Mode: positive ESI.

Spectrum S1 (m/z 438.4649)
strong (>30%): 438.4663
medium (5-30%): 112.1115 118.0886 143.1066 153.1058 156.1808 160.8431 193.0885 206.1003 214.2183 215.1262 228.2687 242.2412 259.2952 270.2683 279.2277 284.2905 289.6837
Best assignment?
Best ion formula, uncertain: C29H60NO+. This scan alone may not settle the call. Eluted at 11.3 min.

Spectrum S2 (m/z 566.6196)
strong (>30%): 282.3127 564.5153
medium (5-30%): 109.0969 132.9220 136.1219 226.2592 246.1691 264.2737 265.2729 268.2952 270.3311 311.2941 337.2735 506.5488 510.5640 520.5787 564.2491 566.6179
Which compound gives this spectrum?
Best ion formula, uncertain: C38H80NO+. This scan alone may not settle the call. Some main peaks are unassigned, so the spectrum may be mixed. Eluted at 11.4 min.

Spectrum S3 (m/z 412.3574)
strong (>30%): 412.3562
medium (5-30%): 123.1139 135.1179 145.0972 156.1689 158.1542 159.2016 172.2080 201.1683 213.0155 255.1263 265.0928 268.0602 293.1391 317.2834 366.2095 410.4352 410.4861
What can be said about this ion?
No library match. No confident formula. Fragments with one fitting formula: 158.1542 C9H20NO+. Eluted at 11.4 min.

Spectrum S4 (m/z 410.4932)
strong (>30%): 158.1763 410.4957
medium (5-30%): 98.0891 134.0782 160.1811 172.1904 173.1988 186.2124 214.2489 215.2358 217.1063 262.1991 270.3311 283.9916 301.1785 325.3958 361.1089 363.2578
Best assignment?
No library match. No confident formula. Fragments with one fitting formula: 160.1811 C8H22N3+. Eluted at 11.5 min.

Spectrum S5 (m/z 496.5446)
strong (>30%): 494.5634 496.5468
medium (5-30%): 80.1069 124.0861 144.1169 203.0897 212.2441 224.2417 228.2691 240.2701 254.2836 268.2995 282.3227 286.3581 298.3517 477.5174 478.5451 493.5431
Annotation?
Best ion formula, uncertain: C33H70NO+. This scan alone may not settle the call. Eluted at 11.5 min.

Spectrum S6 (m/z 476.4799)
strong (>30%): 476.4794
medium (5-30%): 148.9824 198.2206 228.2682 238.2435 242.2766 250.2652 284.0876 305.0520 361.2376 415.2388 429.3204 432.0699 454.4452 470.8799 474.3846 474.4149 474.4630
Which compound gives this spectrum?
Best ion formula, uncertain: C30H63NNaO+. Another ion of the same compound would help confirm this. Eluted at 11.8 min.

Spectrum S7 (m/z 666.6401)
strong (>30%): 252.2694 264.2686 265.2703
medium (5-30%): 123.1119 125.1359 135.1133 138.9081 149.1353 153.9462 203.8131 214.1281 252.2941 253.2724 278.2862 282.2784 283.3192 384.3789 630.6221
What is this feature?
Ion C42H84NO4+, likely [M+H]+ of C42H83NO4; structure open. Some main peaks are unassigned, so the spectrum may be mixed. Eluted at 12.0 min.

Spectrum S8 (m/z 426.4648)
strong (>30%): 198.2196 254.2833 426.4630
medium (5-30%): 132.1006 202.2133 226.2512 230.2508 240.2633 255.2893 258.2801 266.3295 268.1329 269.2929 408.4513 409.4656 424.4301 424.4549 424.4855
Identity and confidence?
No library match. No confident formula. Eluted at 12.0 min.

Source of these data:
Source given for the study: Pseudomonas aeruginosa group
MS platform: maXis
Study design: Sputum samples from people with cystic fibrosis, healthy controls and a control group were grown in artificial media mimicking the CF lung at different pH values. The design tests how medium pH affects the metabolome of the resulting cultures. Raw sputum samples are also included.
Sample metadata: setting: pH 6.5; health: cystic fibrosis; material: sputum culture in artificial CF medium
Data set: WinCF pH Experiments
Repository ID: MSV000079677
